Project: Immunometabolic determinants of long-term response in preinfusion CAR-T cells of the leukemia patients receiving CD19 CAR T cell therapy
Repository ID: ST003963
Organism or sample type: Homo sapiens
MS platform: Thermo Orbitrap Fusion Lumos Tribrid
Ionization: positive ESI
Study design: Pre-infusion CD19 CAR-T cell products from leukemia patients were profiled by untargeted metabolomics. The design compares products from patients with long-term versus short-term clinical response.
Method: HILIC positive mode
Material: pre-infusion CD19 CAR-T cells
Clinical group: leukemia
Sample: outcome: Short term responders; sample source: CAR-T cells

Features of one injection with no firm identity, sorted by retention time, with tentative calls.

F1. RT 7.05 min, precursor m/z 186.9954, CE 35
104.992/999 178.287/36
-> Probably not a sample metabolite as such: salt cluster ion, C4H6O4Na3+. This scan alone may not settle the call. Estimated probability 0.93.

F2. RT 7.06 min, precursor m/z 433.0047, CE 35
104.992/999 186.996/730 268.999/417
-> Probably not a sample metabolite as such: salt cluster ion, C10H15O10Na6+. Estimated probability 0.87.

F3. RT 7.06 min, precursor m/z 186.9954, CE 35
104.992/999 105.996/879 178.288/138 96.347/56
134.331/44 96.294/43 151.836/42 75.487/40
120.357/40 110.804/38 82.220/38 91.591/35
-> Probably not a sample metabolite as such: salt cluster ion, C4H6O4Na3+. This scan alone may not settle the call. Estimated probability 0.93.

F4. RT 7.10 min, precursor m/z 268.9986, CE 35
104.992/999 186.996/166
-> Probably not a sample metabolite as such: salt cluster ion, C6H9O6Na4+. Estimated probability 0.97.

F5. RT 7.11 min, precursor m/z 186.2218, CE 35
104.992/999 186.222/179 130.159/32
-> Best ion formula, uncertain: C12H28N+. Much of the strong signal is not assigned to this ion.

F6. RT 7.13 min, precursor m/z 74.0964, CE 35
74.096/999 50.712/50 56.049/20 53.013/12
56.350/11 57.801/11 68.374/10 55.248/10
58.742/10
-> Ion formula C4H12N+; adduct and structure open. This scan alone may not settle the call.

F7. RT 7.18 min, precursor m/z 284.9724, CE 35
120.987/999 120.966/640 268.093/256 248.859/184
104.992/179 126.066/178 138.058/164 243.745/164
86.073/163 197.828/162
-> Reads as inorganic or metal-containing ion. This scan alone may not settle the call. Estimated probability 0.78. The spectrum may be mixed.

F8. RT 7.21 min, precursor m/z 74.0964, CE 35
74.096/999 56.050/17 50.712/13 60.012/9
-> Best ion formula, uncertain: C4H12N+. This scan alone may not settle the call.

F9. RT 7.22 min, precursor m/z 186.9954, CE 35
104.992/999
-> Probably not a sample metabolite as such: salt cluster ion, C4H6O4Na3+. This scan alone may not settle the call. Estimated probability 0.93.

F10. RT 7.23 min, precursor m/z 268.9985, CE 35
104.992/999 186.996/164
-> Probably not a sample metabolite as such: salt cluster ion, C6H9O6Na4+. Estimated probability 0.97.

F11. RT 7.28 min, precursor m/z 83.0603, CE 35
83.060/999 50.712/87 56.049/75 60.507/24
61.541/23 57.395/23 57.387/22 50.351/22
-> Ion formula C4H7N2+; adduct and structure open. This scan alone may not settle the call.

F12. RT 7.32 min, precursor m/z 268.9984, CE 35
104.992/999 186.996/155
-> Probably not a sample metabolite as such: salt cluster ion, C6H9O6Na4+. Estimated probability 0.97.

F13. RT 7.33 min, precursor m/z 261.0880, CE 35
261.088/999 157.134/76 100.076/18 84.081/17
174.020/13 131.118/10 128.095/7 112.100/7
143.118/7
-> Likely 4-(2-Hydroxyethyl)-1-piperazineethanesulfonic acid, O=S(=O)(O)CCN1CCN(CCO)CC1 (C8H18N2O4S, [M+Na]+). Estimated probability 0.88.
Chance of each structure for C8H18N2O4S [M+Na]+: 4-(2-Hydroxyethyl)-1-piperazineethanesulfonic acid, O=S(=O)(O)CCN1CCN(CCO)CC1: 0.88; not listed: 0.12
Fragment ions: 84.081 = C5H10N+; 100.076 = C5H10NO+; 131.118 = C6H15N2O+ (piece *N1CCN(CCO)CC1); 143.118 = C7H15N2O+ (piece *CN1CCN(CCO)CC1); 157.134 = C8H17N2O+ (piece *CCN1CCN(CCO)CC1); 174.020 = C4H9NNaO3S+ loss of C4H9NO; 261.088 = C8H18N2NaO4S+ (precursor)

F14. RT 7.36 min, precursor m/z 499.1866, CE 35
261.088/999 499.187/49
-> Best ion formula, uncertain: C16H36N4NaO8S2+. Estimated probability 0.84.

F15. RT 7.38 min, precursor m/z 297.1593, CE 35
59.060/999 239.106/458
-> Tentative formulas, best first: C18H21N2O2+, score 0.75. If right, neutral C18H20N2O2, [M+H]+. Assuming C18H21N2O2+: peaks explained: 239.106 C16H15O2+, 59.060 C2H7N2+. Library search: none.

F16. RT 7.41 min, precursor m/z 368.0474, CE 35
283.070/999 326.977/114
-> Formula: undetermined. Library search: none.

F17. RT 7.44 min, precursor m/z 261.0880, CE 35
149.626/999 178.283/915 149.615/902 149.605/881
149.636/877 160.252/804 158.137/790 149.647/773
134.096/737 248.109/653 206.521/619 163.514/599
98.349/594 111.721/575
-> Best ion formula, uncertain: C8H18N2NaO4S+. Another ion of the same compound would help confirm this. Much of the strong signal is not assigned to this ion.

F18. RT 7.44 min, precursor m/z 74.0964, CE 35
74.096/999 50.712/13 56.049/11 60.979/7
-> Ion formula C4H12N+; adduct and structure open. This scan alone may not settle the call.

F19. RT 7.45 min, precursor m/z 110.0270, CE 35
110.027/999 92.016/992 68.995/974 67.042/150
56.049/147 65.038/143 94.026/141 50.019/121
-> Likely Hypotaurine, NCCS(=O)O or a close isomer (C2H7NO2S, [M+H]+).

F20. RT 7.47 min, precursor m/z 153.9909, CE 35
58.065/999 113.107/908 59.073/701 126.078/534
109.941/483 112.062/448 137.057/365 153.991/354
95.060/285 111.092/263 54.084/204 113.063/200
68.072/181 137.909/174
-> Formula: undetermined. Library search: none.

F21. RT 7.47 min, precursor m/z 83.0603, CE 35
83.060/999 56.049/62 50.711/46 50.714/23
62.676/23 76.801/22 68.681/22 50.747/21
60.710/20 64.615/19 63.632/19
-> Ion formula C4H7N2+; adduct and structure open. This scan alone may not settle the call.

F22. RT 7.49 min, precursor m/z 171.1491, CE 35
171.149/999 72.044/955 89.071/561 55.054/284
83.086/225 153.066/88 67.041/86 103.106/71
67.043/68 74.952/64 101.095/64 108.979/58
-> Likely formula C9H18N2O ([M+H]+, ion C9H19N2O+). Estimated probability 0.87.
Chance of each structure for C9H18N2O [M+H]+: 3-Cyclohexyl-1,1-dimethylurea, CN(C)C(=O)NC1CCCCC1: 0.14; not listed: 0.86
Fragment ions: 55.054 = C4H7+; 72.044 = C3H6NO+ loss of C6H13N; 83.086 = C6H11+ loss of C3H8N2O; 89.071 = C3H9N2O+ loss of C6H10; 101.095 = C6H13O+ loss of C3H6N2; 171.149 = C9H19N2O+ (precursor)

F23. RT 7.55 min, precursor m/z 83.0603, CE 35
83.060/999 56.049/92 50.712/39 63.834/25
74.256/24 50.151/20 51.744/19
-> Ion formula C4H7N2+; adduct and structure open. This scan alone may not settle the call.

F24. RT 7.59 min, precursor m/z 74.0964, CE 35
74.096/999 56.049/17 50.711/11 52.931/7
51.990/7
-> Best ion formula, uncertain: C4H12N+. Possibly formed in the source.

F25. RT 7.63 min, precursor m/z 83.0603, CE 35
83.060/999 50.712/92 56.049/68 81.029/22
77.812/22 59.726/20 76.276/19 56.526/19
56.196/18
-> Ion formula C4H7N2+; adduct and structure open. This scan alone may not settle the call.

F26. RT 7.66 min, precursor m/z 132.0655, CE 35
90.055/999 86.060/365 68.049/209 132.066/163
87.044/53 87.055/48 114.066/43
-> Likely N-acetylalanine, CC(=O)NC(C)C(=O)O (C5H9NO3, [M+H]+). Estimated probability 0.73. The spectrum may be mixed.
Chance of each structure for C5H9NO3 [M+H]+: N-acetylalanine, CC(=O)NC(C)C(=O)O: 0.73; not listed: 0.27
Fragment ions: 68.049 = C4H6N+ loss of CH2O2 + H2O; 86.060 = C4H8NO+ loss of CH2O2; 87.044 = C4H7O2+ loss of CH3NO; 90.055 = C3H8NO2+ loss of C2H2O; 132.066 = C5H10NO3+ (precursor)

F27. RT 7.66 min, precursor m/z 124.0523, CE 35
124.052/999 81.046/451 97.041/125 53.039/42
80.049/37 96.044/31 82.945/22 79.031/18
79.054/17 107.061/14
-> Losses from the precursor: HCN to 97.041, HNCO to 81.046. By mass alone: 96.044 C5H6NO+, 80.049 C5H6N+, 53.039 C4H5+. Formula: undetermined. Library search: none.

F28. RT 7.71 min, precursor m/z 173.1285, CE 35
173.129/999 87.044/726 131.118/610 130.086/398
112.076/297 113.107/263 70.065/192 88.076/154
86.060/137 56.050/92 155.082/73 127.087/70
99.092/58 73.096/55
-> [M+H]+ of C8H16N2O2; a weak lead is 1-[4-(2-hydroxyethyl)piperazin-1-yl]ethanone, CC(=O)N1CCN(CCO)CC1 or something close to it. Estimated probability 0.51.
Chance of each structure for C8H16N2O2 [M+H]+: 1-[4-(2-hydroxyethyl)piperazin-1-yl]ethanone, CC(=O)N1CCN(CCO)CC1: 0.40; 2-piperazin-1-ylethyl acetate, CC(=O)OCCN1CCNCC1: 0.11; not listed: 0.49
Fragment ions: 56.050 = C3H6N+; 70.065 = C4H8N+; 86.060 = C4H8NO+ loss of C4H9NO; 87.044 = C4H7O2+ loss of C4H10N2; 88.076 = C4H10NO+ loss of C4H7NO; 99.092 = C5H11N2+ loss of C3H6O2; 112.076 = C6H10NO+ loss of C2H7NO; 113.107 = C6H13N2+ loss of C2H4O2; 127.087 = C6H11N2O+ loss of C2H6O; 130.086 = C6H12NO2+ loss of C2H5N; 131.118 = C6H15N2O+ loss of C2H2O; 173.129 = C8H17N2O2+ (precursor)

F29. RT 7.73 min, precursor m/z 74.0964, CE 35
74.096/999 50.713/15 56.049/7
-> Ion formula C4H12N+; adduct and structure open. This scan alone may not settle the call.
